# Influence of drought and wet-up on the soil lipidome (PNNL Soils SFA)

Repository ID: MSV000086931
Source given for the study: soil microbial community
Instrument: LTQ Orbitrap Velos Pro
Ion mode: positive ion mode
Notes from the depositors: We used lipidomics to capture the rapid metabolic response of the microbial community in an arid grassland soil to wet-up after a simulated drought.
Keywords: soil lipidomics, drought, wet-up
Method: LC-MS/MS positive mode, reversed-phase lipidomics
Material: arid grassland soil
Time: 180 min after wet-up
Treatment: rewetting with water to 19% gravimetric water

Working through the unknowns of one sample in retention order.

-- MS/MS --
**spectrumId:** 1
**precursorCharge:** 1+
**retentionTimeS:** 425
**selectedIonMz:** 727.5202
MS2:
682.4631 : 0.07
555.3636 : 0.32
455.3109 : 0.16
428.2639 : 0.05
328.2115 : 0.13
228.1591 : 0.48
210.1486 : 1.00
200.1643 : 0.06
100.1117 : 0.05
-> Tentative composition C38H71N4O9+. (p = 0.59).
Fragment ions: 100.1117 = C6H14N+ | 200.1643 = C11H22NO2+ | 210.1486 = C12H20NO2+ | 228.1591 = C12H22NO3+ | 328.2115 = C17H30NO5+ | 428.2639 = C22H38NO7+ | 455.3109 = C24H43N2O6+ | 555.3636 = C29H51N2O8+ | 682.4631 = C36H64N3O9+ (loss of C2H7N)

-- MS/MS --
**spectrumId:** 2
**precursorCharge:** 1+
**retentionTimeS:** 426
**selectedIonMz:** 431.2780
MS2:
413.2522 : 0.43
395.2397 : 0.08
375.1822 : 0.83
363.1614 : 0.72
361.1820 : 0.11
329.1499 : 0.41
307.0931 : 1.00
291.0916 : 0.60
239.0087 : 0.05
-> The ion is C26H39O5+. This scan alone may not settle the call. Some main peaks are unassigned, so the spectrum may be mixed.

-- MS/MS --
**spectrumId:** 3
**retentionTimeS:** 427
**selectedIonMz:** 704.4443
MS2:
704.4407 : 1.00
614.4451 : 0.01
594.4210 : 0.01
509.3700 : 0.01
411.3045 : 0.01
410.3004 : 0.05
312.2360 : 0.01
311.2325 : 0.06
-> Tentatively Enniatin A, CCC(C)C1C(=O)OC(C(C)C)C(=O)N(C)C(C(C)CC)C(=O)OC(C(C)C)C(=O)N(C)C(C(C)CC)C(=O)OC(C(C)C)C(=O)N1C or a related isomer (C36H63N3O9, [M+Na]+). Class: Peptidomimetics. This ion alone may not settle the call. (p = 0.52).
Fragment ions: 509.3700 = C30H50N2NaO3+ | 594.4210 = C34H57N3NaO4+ | 704.4407 = C36H63N3NaO9+ precursor

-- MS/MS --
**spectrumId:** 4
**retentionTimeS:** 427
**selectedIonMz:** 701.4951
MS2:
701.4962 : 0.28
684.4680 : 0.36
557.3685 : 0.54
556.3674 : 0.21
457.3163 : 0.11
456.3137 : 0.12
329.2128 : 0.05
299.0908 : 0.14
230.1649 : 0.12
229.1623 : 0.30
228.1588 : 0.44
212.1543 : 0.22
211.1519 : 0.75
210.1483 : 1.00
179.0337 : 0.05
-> Likely Enniatin A, CCC(C)C1C(=O)OC(C(C)C)C(=O)N(C)C(C(C)CC)C(=O)OC(C(C)C)C(=O)N(C)C(C(C)CC)C(=O)OC(C(C)C)C(=O)N1C or a close isomer (C36H63N3O9, [M+NH4]+). Class: Peptidomimetics. What was isolated is the M+2 isotope of that ion. (p = 0.79)

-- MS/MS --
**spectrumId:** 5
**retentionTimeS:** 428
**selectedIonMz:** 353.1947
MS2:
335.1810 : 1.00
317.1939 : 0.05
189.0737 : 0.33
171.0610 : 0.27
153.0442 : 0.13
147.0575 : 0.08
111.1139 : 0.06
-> The ion is C19H29O6+. This scan alone may not settle the call.

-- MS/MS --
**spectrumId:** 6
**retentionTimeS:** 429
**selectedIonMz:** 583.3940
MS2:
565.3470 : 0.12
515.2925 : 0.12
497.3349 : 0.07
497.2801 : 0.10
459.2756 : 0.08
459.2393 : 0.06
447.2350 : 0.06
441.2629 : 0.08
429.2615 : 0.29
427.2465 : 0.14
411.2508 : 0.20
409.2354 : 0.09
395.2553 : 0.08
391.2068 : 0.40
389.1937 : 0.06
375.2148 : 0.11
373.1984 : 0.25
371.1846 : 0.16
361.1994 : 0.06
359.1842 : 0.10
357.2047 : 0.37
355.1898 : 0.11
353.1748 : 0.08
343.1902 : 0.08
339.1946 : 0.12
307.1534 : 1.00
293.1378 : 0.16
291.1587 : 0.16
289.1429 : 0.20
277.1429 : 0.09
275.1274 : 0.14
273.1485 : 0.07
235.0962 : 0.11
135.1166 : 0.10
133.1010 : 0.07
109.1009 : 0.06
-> Low-mass fragments fit 135.1166 C10H15+, 133.1010 C10H13+, 109.1009 C8H13+.

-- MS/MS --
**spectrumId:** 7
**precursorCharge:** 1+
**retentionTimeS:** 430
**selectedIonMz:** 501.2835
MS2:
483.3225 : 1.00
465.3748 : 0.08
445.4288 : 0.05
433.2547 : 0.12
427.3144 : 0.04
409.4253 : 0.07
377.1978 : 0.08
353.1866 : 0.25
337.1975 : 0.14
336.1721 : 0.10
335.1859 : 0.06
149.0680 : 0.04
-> Tentative composition C29H41O7+. This scan alone may not settle the call. Some main peaks are unassigned, so the spectrum may be mixed.

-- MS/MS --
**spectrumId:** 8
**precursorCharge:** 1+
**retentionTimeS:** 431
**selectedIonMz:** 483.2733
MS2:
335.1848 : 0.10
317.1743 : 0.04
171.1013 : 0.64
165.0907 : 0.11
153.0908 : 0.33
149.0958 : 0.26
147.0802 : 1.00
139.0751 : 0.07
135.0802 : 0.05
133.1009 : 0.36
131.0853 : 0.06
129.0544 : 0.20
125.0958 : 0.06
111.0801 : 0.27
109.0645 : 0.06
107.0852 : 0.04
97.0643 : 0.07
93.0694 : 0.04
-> Tentative composition C29H39O6+. (p = 0.56).
Candidates for C29H38O6 [M+H]+, with the chance of each: C=CCC1OC(c2ccc(CCC)cc2)OC2C(C(O)CO)OC(c3ccc(CCC)cc3)OC12 (0.11) | not listed (0.89)
Fragment ions: 93.0694 = C7H9+ | 97.0643 = C6H9O+ | 107.0852 = C8H11+ | 109.0645 = C7H9O+ | 111.0801 = C7H11O+ | 125.0958 = C8H13O+ | 129.0544 = C6H9O3+ | 131.0853 = C10H11+ | 133.1009 = C10H13+ | 135.0802 = C9H11O+ | 139.0751 = C8H11O2+ | 147.0802 = C10H11O+ | 149.0958 = C10H13O+ | 153.0908 = C9H13O2+ | 165.0907 = C10H13O2+ | 171.1013 = C9H15O3+ | 317.1743 = C19H25O4+ | 335.1848 = C19H27O5+

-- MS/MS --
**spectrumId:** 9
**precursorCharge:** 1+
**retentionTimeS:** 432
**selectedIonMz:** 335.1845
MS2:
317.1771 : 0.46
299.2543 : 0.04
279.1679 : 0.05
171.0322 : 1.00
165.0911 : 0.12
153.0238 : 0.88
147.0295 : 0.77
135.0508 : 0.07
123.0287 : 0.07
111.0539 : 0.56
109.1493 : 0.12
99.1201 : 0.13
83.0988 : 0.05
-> The ion is C19H27O5+. This ion alone may not settle the call. Some main peaks are unassigned, so the spectrum may be mixed.

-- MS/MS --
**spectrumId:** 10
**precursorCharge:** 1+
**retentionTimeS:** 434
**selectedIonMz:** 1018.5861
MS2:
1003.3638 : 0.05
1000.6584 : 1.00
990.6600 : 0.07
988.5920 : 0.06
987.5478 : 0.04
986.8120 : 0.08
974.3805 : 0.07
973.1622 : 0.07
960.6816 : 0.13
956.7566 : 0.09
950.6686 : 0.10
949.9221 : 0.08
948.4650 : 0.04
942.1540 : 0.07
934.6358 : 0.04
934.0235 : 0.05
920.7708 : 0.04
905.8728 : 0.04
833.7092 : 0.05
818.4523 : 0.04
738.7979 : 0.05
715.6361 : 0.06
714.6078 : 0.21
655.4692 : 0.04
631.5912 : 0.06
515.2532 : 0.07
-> Tentative composition C58H84NO14+. This ion alone may not settle the call.

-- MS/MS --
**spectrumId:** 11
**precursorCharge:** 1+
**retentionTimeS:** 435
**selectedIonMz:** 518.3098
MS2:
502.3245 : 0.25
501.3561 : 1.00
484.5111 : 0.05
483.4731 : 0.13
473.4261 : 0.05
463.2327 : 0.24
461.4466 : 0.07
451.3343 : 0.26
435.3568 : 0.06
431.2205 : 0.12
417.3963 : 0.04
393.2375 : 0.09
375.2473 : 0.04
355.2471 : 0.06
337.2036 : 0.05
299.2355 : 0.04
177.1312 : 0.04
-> Tentative composition C29H44NO7+. This ion alone may not settle the call. Some main peaks are unassigned, so the spectrum may be mixed.

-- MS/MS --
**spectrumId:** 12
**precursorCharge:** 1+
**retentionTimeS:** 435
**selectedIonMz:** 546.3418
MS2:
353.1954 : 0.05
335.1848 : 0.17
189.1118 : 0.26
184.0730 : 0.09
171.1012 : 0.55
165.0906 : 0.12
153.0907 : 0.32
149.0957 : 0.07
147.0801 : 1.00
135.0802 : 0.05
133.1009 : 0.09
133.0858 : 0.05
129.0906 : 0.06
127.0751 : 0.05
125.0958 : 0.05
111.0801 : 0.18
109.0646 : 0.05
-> Tentative composition C31H48NO7+. (p = 0.57).
Fragment ions: 109.0646 = C7H9O+ | 111.0801 = C7H11O+ | 125.0958 = C8H13O+ | 127.0751 = C7H11O2+ | 129.0906 = C7H13O2+ | 133.1009 = C10H13+ | 135.0802 = C9H11O+ | 147.0801 = C10H11O+ | 149.0957 = C10H13O+ | 153.0907 = C9H13O2+ | 165.0906 = C10H13O2+ | 171.1012 = C9H15O3+ | 189.1118 = C9H17O4+ | 335.1848 = C19H27O5+ | 353.1954 = C19H29O6+

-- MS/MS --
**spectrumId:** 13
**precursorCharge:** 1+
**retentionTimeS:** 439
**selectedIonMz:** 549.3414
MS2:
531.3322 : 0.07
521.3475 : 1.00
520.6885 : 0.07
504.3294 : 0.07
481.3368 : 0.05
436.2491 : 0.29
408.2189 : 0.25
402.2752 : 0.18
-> Likely formula C32H44N4O4 ([M+H]+, ion C32H45N4O4+). Class: Carboxylic acids and derivatives. This scan alone may not settle the call. (p = 0.87).
Fragment ions: 436.2491 = C30H32N2O+• | 521.3475 = C31H45N4O3+ (loss of CO) | 531.3322 = C32H43N4O3+ (loss of H2O)

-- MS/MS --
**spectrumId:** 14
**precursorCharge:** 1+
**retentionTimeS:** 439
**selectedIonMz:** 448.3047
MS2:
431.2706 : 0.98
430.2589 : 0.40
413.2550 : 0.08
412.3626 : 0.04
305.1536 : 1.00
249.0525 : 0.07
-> The ion is C26H42NO5+. This scan alone may not settle the call. Some main peaks are unassigned, so the spectrum may be mixed.

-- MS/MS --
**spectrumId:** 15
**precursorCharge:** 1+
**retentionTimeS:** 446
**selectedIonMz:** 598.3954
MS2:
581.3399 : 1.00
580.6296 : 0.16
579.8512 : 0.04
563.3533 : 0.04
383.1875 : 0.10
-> The ion is C32H56NO9+. This scan alone may not settle the call. Some main peaks are unassigned, so the spectrum may be mixed.
